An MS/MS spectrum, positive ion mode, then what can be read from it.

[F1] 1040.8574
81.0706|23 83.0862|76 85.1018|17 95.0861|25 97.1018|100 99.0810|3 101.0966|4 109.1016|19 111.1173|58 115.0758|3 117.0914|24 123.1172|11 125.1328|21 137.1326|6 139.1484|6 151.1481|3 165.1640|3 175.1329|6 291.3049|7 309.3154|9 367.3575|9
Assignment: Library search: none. No formula scored well. By mass alone: 139.1484 C10H19+, 137.1326 C10H17+, 125.1328 C9H17+, 123.1172 C9H15+, 117.0914 C6H13O2+, 111.1173 C8H15+, 109.1016 C8H13+, 97.1018 C7H13+, 95.0861 C7H11+, 85.1018 C6H13+, 83.0862 C6H11+, 81.0706 C6H9+. Eluted at 787 s.

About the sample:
Organism: Mus musculus
Acquired on: Q Exactive
Preparation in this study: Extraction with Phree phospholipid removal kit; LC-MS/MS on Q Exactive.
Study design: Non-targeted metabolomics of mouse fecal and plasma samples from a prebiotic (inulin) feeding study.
This injection: extract: Phree phospholipid removal kit; treatment: inulin prebiotic; material: plasma
Title: Plasma and Fecal Samples
Accession: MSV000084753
